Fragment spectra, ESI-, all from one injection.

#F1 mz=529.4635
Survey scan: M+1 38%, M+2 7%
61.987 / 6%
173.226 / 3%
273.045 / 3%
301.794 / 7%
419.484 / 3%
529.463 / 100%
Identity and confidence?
Ion formula probably C35H61O3-. This scan alone may not settle the call. RT = 11.2 min Energy setting: 40.

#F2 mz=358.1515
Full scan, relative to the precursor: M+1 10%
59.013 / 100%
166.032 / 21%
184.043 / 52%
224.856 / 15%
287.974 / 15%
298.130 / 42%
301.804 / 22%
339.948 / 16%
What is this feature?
Ion formula probably C16H24NO8-. Much of the strong signal is not assigned to this ion. RT = 11.2 min Energy setting: 40.

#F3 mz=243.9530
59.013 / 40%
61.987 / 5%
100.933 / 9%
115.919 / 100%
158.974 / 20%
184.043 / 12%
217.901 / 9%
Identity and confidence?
Likely inorganic or metal-containing ion. (p = 0.80). RT = 11.2 min Energy setting: 40.

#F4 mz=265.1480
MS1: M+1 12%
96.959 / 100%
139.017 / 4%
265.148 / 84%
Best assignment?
Ion formula probably C12H25O4S-. RT = 11.2 min Energy setting: 40.

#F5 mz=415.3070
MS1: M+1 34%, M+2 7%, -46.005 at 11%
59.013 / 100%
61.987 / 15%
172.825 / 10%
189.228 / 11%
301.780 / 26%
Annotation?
Ion formula probably C23H43O6-. This scan alone may not settle the call. RT = 11.2 min Energy setting: 40.

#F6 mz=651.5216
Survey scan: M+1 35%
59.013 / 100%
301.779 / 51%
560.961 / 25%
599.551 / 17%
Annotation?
Likely inorganic or metal-containing ion. (p = 0.65). RT = 11.2 min Energy setting: 40.

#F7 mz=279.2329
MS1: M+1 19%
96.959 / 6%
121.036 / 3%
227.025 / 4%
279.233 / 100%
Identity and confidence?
Ion formula probably C18H31O2-. RT = 11.2 min Energy setting: 40.

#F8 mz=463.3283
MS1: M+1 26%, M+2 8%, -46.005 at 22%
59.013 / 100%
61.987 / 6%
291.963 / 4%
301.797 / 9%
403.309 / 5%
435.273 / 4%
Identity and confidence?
Ion formula probably C24H47O8-. This scan alone may not settle the call. RT = 11.3 min Energy setting: 40.

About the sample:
Acquired on: Thermo Q Exactive HF hybrid Orbitrap
Study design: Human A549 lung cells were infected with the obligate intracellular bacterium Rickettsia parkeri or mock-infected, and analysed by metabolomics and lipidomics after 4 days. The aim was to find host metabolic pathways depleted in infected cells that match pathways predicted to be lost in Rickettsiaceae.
Run type: blank
Data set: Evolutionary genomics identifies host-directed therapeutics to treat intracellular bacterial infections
